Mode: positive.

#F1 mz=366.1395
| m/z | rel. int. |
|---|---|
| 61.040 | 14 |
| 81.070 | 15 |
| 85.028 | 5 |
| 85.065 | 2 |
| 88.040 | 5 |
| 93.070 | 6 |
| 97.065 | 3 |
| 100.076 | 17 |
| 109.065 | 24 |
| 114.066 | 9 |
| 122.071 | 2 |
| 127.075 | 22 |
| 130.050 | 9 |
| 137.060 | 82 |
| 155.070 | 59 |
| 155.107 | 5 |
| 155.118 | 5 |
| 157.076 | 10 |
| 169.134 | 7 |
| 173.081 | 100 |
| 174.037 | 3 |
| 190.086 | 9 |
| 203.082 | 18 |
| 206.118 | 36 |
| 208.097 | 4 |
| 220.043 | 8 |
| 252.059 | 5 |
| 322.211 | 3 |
Best ion formula, uncertain: C14H24NO10+. (p = 0.77). Elutes at 1.2 min.
Peaks: m/z 208.097 C11H14NO3+ (loss of C3H10O7); m/z 206.118 C12H16NO2+ (loss of C2H8O8); m/z 190.086 C11H12NO2+ (loss of C3H12O8); m/z 173.081 C8H13O4+ (loss of C6H11NO6); m/z 155.107 C9H15O2+; m/z 155.070 C8H11O3+; m/z 137.060 C8H9O2+; m/z 127.075 C7H11O2+; m/z 109.065 C7H9O+; m/z 93.070 C7H9+; m/z 85.028 C4H5O2+; m/z 81.070 C6H9+

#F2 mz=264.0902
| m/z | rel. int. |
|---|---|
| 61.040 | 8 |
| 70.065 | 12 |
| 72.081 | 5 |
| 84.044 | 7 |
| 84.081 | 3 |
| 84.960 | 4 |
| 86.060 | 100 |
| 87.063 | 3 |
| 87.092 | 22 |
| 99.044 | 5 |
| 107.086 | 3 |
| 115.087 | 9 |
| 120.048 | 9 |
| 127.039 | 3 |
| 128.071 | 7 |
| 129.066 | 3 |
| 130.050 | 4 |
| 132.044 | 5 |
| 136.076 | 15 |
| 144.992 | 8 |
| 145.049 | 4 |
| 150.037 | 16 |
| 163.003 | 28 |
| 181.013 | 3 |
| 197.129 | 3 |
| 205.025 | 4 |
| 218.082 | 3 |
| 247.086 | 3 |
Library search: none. Candidate ion formulas, none certain: C10H18NO5S+, score 0.37. Small ions: 136.076 C8H10NO+, 128.071 C6H10NO2+, 86.060 C4H8NO+, 84.044 C4H6NO+, 70.065 C4H8N+. Elutes at 1.2 min.

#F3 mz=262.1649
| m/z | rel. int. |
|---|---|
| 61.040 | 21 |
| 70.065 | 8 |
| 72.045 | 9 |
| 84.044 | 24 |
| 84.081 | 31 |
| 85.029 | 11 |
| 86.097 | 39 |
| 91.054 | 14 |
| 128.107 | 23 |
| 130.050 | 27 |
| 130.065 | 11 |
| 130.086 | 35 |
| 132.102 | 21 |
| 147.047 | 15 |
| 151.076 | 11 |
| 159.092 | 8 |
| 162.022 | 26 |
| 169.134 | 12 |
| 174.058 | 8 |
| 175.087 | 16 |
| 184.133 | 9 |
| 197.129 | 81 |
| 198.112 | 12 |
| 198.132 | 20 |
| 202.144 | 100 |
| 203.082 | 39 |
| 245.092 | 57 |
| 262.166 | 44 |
Best ion formula, uncertain: C12H24NO5+. This ion alone may not settle the call. (p = 0.72). Elutes at 1.1 min.
Peaks: m/z 262.166 precursor; m/z 202.144 C10H20NO3+ (loss of C2H4O2); m/z 198.112 C10H16NO3+ (loss of C2H8O2); m/z 184.133 C10H18NO2+ (loss of C2H6O3); m/z 151.076 C9H11O2+ (loss of C3H13NO3); m/z 132.102 C6H14NO2+ (loss of C6H10O3); m/z 130.086 C6H12NO2+ (loss of C6H12O3); m/z 130.065 C9H8N+ (loss of C3H16O5); m/z 130.050 C5H8NO3+ (loss of C7H16O2); m/z 128.107 C7H14NO+ (loss of C5H10O4); m/z 91.054 C7H7+ (loss of C5H17NO5); m/z 86.097 C5H12N+ (loss of C7H12O5); m/z 85.029 C4H5O2+ (loss of C8H19NO3); m/z 84.081 C5H10N+ (loss of C7H14O5); m/z 84.044 C4H6NO+ (loss of C8H18O4); m/z 72.045 C3H6NO+ (loss of C9H18O4); m/z 70.065 C4H8N+ (loss of C8H16O5)

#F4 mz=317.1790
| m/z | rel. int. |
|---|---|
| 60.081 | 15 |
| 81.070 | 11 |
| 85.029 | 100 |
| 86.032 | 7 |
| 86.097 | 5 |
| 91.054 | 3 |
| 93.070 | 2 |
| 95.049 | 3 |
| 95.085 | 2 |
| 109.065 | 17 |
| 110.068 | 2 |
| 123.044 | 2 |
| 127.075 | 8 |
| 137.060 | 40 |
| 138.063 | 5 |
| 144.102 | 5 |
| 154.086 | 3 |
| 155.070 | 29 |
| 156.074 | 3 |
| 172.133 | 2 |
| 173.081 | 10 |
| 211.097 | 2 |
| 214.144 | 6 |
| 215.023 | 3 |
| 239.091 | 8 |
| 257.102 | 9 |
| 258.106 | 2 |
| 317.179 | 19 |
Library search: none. No formula scored well. Small ions: 155.070 C8H11O3+, 144.102 C7H14NO2+, 127.075 C7H11O2+, 109.065 C7H9O+, 85.029 C4H5O2+, 81.070 C6H9+, 60.081 C3H10N+. Elutes at 1.2 min.

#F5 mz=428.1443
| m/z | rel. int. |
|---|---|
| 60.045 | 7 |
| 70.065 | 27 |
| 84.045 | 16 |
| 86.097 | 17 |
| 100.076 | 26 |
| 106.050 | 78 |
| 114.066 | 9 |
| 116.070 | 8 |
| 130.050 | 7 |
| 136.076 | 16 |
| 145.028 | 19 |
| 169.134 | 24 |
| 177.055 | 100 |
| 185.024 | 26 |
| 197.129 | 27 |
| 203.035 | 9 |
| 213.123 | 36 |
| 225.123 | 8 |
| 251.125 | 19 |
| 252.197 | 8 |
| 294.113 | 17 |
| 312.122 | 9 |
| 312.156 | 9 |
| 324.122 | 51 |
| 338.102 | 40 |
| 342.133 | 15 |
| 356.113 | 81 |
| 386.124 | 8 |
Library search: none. Candidate ion formulas, none certain: C21H22N3O7+, score 0.59. The first would be C21H21N3O7 as [M+H]+. Under C21H22N3O7+: peaks explained: 386.124 C20H20NO7+, 356.113 C19H18NO6+, 342.133 C19H20NO5+, 338.102 C19H16NO5+, 324.122 C19H18NO4+, 312.122 C18H18NO4+, 294.113 C18H16NO3+, 225.123 C11H17N2O3+, 203.035 C11H7O4+, 177.055 C10H9O3+, 145.028 C9H5O2+, 136.076 C8H10NO+, 130.050 C5H8NO3+, 116.070 C5H10NO2+, 114.066 C4H8N3O+, 106.050 C3H8NO3+, 100.076 C5H10NO+, 86.097 C5H12N+, 84.045 C4H6NO+, 70.065 C4H8N+, 60.045 C2H6NO+. Elutes at 1.2 min.

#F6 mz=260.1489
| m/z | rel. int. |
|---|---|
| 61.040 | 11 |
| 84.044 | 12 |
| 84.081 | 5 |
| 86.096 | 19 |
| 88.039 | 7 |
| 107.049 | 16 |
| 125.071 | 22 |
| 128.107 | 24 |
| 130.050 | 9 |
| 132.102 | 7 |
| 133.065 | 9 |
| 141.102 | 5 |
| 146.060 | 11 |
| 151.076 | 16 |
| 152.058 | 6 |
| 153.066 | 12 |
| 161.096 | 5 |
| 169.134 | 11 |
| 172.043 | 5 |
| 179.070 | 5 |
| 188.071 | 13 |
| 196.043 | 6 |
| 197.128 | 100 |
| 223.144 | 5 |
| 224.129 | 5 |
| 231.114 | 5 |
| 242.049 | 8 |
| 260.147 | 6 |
Best ion formula, uncertain: C12H22NO5+. This scan alone may not settle the call. Much of the strong signal is not assigned to this ion. Elutes at 1.1 min.

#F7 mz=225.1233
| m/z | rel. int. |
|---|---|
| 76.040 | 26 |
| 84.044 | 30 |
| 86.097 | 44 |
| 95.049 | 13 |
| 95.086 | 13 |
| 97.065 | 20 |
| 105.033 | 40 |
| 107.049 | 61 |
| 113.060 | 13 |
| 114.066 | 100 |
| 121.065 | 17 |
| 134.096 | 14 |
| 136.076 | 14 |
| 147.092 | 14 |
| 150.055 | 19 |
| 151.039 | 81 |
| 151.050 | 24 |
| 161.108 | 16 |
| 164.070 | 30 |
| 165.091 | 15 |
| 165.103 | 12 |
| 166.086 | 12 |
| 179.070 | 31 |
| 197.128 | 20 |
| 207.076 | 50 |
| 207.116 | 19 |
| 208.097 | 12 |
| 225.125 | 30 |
Likely formula C11H16N2O3 ([M+H]+, ion C11H17N2O3+). (p = 0.72). Elutes at 1.2 min.
Candidates for C11H16N2O3 [M+H]+, with the chance of each: Butalbital, C=CCC1(CC(C)C)C(=O)NC(=O)NC1=O 0.12; Vinbarbital, CCC=C(C)C1(CC)C(=O)NC(=O)NC1=O 0.09; Talbutal, C=CCC1(C(C)CC)C(=O)NC(=O)NC1=O 0.03; not listed 0.76
Peaks: m/z 225.125 precursor; m/z 208.097 C11H14NO3+ (loss of NH3); m/z 197.128 C10H17N2O2+ (loss of CO); m/z 179.070 C10H11O3+ (loss of CH6N2); m/z 166.086 C9H12NO2+ (loss of C2H5NO); m/z 165.103 C9H13N2O+ (loss of C2H4O2); m/z 165.091 C10H13O2+ (loss of CH4N2O); m/z 164.070 C9H10NO2+ (loss of C2H7NO); m/z 161.108 C10H13N2+ (loss of CH2O2 + H2O); m/z 151.050 C7H7N2O2+ (loss of C4H10O); m/z 151.039 C8H7O3+ (loss of C3H10N2); m/z 150.055 C8H8NO2+ (loss of C3H9NO); m/z 147.092 C9H11N2+ (loss of C2H6O3); m/z 136.076 C8H10NO+ (loss of C3H7NO2); m/z 134.096 C9H12N+ (loss of C2H5NO3); m/z 121.065 C8H9O+ (loss of C3H8N2O2); m/z 113.060 C6H9O2+ (loss of C5H8N2O); m/z 107.049 C7H7O+ (loss of C4H10N2O2); m/z 105.033 C7H5O+ (loss of C4H12N2O2); m/z 97.065 C6H9O+ (loss of C5H8N2O2); m/z 95.086 C7H11+ (loss of C4H6N2O3); m/z 95.049 C6H7O+ (loss of C5H10N2O2); m/z 86.097 C5H12N+ (loss of C6H5NO3); m/z 84.044 C4H6NO+ (loss of C7H11NO2); m/z 76.040 C2H6NO2+ (loss of C9H11NO)

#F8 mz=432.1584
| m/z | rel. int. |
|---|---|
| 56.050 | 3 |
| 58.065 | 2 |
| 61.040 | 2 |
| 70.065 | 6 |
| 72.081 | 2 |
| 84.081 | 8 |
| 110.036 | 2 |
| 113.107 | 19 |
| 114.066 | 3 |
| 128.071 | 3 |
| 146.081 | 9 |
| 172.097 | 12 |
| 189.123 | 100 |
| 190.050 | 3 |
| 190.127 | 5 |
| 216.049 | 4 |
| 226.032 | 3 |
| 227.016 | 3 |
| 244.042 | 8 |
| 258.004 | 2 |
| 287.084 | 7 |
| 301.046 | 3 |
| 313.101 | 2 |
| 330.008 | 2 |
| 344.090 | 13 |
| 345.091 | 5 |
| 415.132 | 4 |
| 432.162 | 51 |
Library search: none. Candidate ion formulas, none certain: C21H26N3O5S+, score 0.87. The first would be C21H25N3O5S as [M+H]+. Under C21H26N3O5S+: fragment formulas: 287.084 C15H15N2O2S+, 244.042 C13H10NO2S+, 189.123 C8H17N2O3+, 172.097 C8H14NO3+, 146.081 C6H12NO3+, 113.107 C6H13N2+, 84.081 C5H10N+, 70.065 C4H8N+. Elutes at 1.2 min.

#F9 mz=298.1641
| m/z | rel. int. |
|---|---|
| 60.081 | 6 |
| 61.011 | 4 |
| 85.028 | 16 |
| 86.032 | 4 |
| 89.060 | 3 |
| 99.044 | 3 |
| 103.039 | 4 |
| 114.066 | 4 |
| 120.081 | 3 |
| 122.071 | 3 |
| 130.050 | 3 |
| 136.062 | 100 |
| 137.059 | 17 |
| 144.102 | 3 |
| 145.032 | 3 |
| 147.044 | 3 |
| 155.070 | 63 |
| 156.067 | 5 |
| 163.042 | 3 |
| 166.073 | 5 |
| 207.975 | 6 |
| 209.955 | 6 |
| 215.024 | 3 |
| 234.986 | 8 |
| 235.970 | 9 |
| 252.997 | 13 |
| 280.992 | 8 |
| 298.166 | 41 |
Best ion formula, uncertain: C15H24NO5+. This scan alone may not settle the call. Elutes at 1.2 min.

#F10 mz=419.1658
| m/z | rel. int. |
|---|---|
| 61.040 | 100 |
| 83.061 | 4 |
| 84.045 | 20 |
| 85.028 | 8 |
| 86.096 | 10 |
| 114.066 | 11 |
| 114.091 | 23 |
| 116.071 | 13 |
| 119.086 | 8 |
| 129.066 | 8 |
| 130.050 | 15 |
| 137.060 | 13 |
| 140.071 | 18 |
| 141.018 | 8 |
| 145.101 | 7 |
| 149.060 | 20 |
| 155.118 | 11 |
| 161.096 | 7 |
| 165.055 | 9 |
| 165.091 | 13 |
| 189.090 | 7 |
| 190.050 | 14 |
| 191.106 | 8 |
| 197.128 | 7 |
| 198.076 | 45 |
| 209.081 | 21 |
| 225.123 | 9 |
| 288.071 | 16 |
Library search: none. Candidate ion formulas, none certain: C17H27N2O10+, score 0.84. The first would be C17H26N2O10 as [M+H]+. Under C17H27N2O10+: peaks explained: 288.071 C11H14NO8+, 225.123 C11H17N2O3+, 209.081 C11H13O4+, 198.076 C9H12NO4+, 197.128 C10H17N2O2+, 191.106 C12H15O2+, 190.050 C10H8NO3+, 189.090 C12H13O2+, 165.091 C10H13O2+, 165.055 C9H9O3+, 161.096 C11H13O+, 155.118 C8H15N2O+, 149.060 C9H9O2+, 145.101 C11H13+, 141.018 C6H5O4+, 140.071 C7H10NO2+, 137.060 C8H9O2+, 130.050 C5H8NO3+, 129.066 C5H9N2O2+, 119.086 C9H11+, 116.071 C5H10NO2+, 114.091 C6H12NO+, 86.096 C5H12N+, 85.028 C4H5O2+, 84.045 C4H6NO+, 83.061 C4H7N2+. Elutes at 1.2 min.

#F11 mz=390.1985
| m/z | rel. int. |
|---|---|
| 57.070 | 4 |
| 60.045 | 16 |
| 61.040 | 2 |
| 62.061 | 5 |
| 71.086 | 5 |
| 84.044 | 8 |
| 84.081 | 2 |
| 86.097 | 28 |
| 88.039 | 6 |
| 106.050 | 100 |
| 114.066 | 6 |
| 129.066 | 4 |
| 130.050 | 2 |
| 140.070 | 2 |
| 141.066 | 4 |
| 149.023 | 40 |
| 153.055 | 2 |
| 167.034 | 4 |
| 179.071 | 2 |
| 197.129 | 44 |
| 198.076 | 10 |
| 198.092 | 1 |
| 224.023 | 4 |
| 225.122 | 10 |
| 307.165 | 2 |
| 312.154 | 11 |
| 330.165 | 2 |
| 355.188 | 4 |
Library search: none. No formula scored well. Small ions: 106.050 C3H8NO3+, 88.039 C3H6NO2+, 86.097 C5H12N+, 84.044 C4H6NO+, 60.045 C2H6NO+. Elutes at 1.1 min.

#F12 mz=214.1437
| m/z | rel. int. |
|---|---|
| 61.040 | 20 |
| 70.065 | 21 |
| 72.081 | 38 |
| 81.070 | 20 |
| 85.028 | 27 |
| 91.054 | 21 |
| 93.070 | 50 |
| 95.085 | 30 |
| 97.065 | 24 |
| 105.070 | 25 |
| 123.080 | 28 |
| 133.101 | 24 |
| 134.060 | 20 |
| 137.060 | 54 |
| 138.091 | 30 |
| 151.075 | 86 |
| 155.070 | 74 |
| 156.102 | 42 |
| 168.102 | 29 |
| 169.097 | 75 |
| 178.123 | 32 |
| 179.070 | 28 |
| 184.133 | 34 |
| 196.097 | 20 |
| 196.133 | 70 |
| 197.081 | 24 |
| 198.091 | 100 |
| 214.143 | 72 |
Best ion formula, uncertain: C11H20NO3+. (p = 0.87). Elutes at 1.1 min.
Candidates for C11H16O3 [M+NH4]+, with the chance of each: Loliolide, CC1(C)CC(O)CC2(C)OC(=O)C=C12 0.26; not listed 0.74
Peaks: m/z 214.143 precursor; m/z 196.133 C11H18NO2+ (loss of H2O); m/z 184.133 C10H18NO2+ (loss of CH2O); m/z 178.123 C11H16NO+ (loss of 2 H2O); m/z 168.102 C9H14NO2+ (loss of C2H6O); m/z 156.102 C8H14NO2+ (loss of C3H6O); m/z 155.070 C8H11O3+ (loss of C3H9N); m/z 151.075 C9H11O2+ (loss of C2H9NO); m/z 138.091 C8H12NO+ (loss of C3H8O2); m/z 137.060 C8H9O2+ (loss of C3H11NO); m/z 134.060 C8H8NO+ (loss of C3H12O2); m/z 133.101 C10H13+ (loss of CH7NO3); m/z 123.080 C8H11O+ (loss of C3H9NO2); m/z 105.070 C8H9+ (loss of C3H11NO3); m/z 97.065 C6H9O+ (loss of C5H11NO2); m/z 95.085 C7H11+ (loss of C4H9NO3); m/z 93.070 C7H9+ (loss of C4H11NO3); m/z 91.054 C7H7+ (loss of C4H13NO3); m/z 85.028 C4H5O2+ (loss of C7H15NO); m/z 81.070 C6H9+ (loss of C5H11NO3); m/z 72.081 C4H10N+ (loss of C7H10O3); m/z 70.065 C4H8N+ (loss of C7H12O3)

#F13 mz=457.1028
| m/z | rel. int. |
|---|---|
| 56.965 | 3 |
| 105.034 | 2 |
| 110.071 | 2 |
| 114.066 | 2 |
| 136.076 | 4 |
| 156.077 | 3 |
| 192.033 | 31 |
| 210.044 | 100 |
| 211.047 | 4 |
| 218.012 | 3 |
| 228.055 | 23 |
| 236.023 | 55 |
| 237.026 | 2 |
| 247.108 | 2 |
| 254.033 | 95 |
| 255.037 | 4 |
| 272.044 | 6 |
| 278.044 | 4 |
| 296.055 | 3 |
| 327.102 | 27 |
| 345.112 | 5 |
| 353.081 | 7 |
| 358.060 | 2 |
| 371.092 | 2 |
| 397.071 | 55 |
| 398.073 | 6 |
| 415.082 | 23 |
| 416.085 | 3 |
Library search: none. Candidate ion formulas, none certain: C17H21N4O9S+, score 0.09. Elutes at 1.2 min.

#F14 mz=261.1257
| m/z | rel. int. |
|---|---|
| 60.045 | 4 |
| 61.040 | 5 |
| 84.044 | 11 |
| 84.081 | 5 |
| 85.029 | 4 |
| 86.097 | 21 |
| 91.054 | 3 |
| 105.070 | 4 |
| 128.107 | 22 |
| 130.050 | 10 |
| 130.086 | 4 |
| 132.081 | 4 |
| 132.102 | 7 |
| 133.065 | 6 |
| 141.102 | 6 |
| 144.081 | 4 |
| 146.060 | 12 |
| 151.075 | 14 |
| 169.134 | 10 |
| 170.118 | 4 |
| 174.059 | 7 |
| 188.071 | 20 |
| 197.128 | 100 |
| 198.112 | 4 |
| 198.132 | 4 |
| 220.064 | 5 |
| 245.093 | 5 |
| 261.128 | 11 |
Likely formula C11H20N2O3S ([M+H]+, ion C11H21N2O3S+). (p = 0.71). Elutes at 1.2 min.
Peaks: m/z 261.128 precursor; m/z 198.112 C10H16NO3+ (loss of CH5NS); m/z 197.128 C10H17N2O2+ (loss of CH4OS); m/z 174.059 C7H12NO2S+ (loss of C4H9NO); m/z 170.118 C9H16NO2+ (loss of C2H5NOS); m/z 169.134 C9H17N2O+ (loss of C2H4O2S); m/z 151.075 C9H11O2+ (loss of C2H10N2OS); m/z 146.060 C9H8NO+ (loss of C2H13NO2S); m/z 144.081 C10H10N+ (loss of CH11NO3S); m/z 141.102 C7H13N2O+ (loss of C4H8O2S); m/z 133.065 C9H9O+ (loss of C2H12N2O2S); m/z 132.102 C6H14NO2+ (loss of C5H7NOS); m/z 132.081 C9H10N+ (loss of C2H11NO3S); m/z 130.086 C6H12NO2+ (loss of C5H9NOS); m/z 130.050 C5H8NO3+ (loss of C6H13NS); m/z 128.107 C7H14NO+ (loss of C4H7NO2S); m/z 86.097 C5H12N+ (loss of C6H9NO3S); m/z 84.081 C5H10N+ (loss of C6H11NO3S); m/z 84.044 C4H6NO+ (loss of C7H15NO2S)

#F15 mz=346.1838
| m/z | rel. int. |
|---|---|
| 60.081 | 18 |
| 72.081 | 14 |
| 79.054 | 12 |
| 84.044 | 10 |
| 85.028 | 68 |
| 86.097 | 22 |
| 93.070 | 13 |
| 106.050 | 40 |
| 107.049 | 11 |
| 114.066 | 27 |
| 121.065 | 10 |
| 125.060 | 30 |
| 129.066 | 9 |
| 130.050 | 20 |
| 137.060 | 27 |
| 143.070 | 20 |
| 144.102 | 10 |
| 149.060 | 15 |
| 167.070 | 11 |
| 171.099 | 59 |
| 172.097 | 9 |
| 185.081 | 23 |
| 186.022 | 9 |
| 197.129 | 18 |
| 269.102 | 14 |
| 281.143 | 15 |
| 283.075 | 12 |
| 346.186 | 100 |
Best ion formula, uncertain: C16H28NO7+. (p = 0.58). Elutes at 1.2 min.
Peaks: m/z 346.186 precursor; m/z 269.102 C13H17O6+ (loss of C3H11NO); m/z 185.081 C9H13O4+ (loss of C7H15NO3); m/z 172.097 C8H14NO3+ (loss of C8H14O4); m/z 167.070 C9H11O3+ (loss of C7H17NO4); m/z 149.060 C9H9O2+ (loss of C7H19NO5); m/z 144.102 C7H14NO2+; m/z 143.070 C7H11O3+; m/z 137.060 C8H9O2+; m/z 130.050 C5H8NO3+; m/z 125.060 C7H9O2+; m/z 121.065 C8H9O+; m/z 107.049 C7H7O+; m/z 106.050 C3H8NO3+; m/z 93.070 C7H9+; m/z 86.097 C5H12N+; m/z 85.028 C4H5O2+; m/z 84.044 C4H6NO+; m/z 79.054 C6H7+; m/z 72.081 C4H10N+; m/z 60.081 C3H10N+

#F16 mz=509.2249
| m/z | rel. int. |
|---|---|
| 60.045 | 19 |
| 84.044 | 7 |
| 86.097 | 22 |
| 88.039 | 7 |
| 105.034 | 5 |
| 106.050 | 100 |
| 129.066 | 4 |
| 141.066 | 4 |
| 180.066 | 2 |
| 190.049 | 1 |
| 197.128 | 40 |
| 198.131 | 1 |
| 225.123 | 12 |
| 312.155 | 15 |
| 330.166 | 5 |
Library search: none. No formula scored well. Small ions: 106.050 C3H8NO3+, 88.039 C3H6NO2+, 86.097 C5H12N+, 84.044 C4H6NO+, 60.045 C2H6NO+. Elutes at 1.2 min.

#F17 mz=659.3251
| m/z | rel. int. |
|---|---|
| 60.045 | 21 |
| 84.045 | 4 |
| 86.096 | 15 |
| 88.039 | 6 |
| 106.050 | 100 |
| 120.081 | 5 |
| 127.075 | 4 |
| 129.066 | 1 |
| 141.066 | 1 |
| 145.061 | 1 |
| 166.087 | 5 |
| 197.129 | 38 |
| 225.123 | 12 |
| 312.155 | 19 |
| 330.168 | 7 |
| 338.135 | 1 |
Best ion formula, uncertain: C28H47N6O12+. (p = 0.89). Elutes at 1.1 min.
Candidates for C14H23N3O6 [2M+H]+, with the chance of each: CC(C)CC(NC(=O)C1CCC(=O)N1)C(=O)NC(CO)C(=O)O (in silico) 0.20; not listed 0.80
Peaks: m/z 312.155 C14H22N3O5+; m/z 225.123 C11H17N2O3+; m/z 197.129 C10H17N2O2+; m/z 166.087 C9H12NO2+; m/z 127.075 C7H11O2+; m/z 120.081 C8H10N+; m/z 106.050 C3H8NO3+; m/z 88.039 C3H6NO2+; m/z 86.096 C5H12N+; m/z 84.045 C4H6NO+; m/z 60.045 C2H6NO+

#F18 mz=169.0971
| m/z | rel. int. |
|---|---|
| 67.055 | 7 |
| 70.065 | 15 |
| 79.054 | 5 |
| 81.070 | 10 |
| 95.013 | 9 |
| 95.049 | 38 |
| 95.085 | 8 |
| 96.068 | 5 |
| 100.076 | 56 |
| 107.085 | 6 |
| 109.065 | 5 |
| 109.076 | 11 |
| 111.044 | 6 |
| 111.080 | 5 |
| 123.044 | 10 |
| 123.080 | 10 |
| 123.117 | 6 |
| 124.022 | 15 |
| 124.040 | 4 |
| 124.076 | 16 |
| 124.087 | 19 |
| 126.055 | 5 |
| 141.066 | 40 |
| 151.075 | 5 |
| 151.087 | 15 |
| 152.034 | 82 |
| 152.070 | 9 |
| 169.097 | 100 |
Likely formula C8H12N2O2 ([M+H]+, ion C8H13N2O2+). (p = 0.80). Elutes at 1.1 min.
Peaks: m/z 169.097 precursor; m/z 152.070 C8H10NO2+ (loss of NH3); m/z 151.087 C8H11N2O+ (loss of H2O); m/z 141.066 C6H9N2O2+ (loss of C2H4); m/z 126.055 C6H8NO2+ (loss of C2H5N); m/z 124.076 C7H10NO+ (loss of CH3NO); m/z 124.040 C6H6NO2+ (loss of C2H7N); m/z 123.044 C7H7O2+ (loss of CH6N2); m/z 111.080 C7H11O+ (loss of CH2N2O); m/z 111.044 C6H7O2+ (loss of C2H6N2); m/z 109.076 C6H9N2+ (loss of C2H4O2); m/z 109.065 C7H9O+ (loss of CH4N2O); m/z 100.076 C5H10NO+ (loss of C3H3NO); m/z 95.085 C7H11+ (loss of CH2N2O2); m/z 95.049 C6H7O+ (loss of C2H6N2O); m/z 95.013 C5H3O2+ (loss of C3H10N2); m/z 81.070 C6H9+ (loss of C2H4N2O2); m/z 79.054 C6H7+ (loss of C2H6N2O2); m/z 70.065 C4H8N+ (loss of C4H5NO2); m/z 67.055 C5H7+ (loss of C3H6N2O2)

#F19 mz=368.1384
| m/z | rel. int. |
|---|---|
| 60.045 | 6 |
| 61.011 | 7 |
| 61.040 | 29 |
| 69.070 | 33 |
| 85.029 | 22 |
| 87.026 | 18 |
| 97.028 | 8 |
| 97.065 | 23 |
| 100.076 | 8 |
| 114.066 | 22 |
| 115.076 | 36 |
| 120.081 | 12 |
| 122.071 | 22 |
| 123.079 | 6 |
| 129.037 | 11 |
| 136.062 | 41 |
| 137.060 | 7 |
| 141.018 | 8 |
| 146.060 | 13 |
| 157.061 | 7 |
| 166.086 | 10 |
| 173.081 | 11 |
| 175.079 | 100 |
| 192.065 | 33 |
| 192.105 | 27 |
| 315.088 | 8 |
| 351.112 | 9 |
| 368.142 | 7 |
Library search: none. Candidate ion formulas, none certain: C15H22N5O4S+, score 0.56. The first would be C15H21N5O4S as [M+H]+. Under C15H22N5O4S+: fragment formulas: 351.112 C15H19N4O4S+, 192.105 C8H18NO2S+, 192.065 C10H10NO3+, 175.079 C8H15O2S+, 173.081 C8H13O4+, 166.086 C9H12NO2+, 157.061 C6H9N2O3+, 146.060 C9H8NO+, 141.018 C6H5O4+, 137.060 C8H9O2+, 136.062 C5H6N5+, 129.037 C6H9OS+, 122.071 C6H8N3+, 120.081 C8H10N+, 115.076 C6H11O2+, 114.066 C4H8N3O+, 100.076 C5H10NO+, 97.065 C6H9O+, 97.028 C5H5O2+, 87.026 C4H7S+, 85.029 C4H5O2+, 69.070 C5H9+, 61.011 C2H5S+, 60.045 C2H6NO+. Elutes at 1.1 min.

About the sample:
Source: Homo sapiens
MS platform: Q Exactive
Study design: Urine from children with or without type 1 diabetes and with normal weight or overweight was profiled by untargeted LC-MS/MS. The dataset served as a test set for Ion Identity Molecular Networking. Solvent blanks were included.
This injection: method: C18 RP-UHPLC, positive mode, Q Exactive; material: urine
Dataset: IIN - Seed Urine Data
Tags: Urine, Diabetes, Human
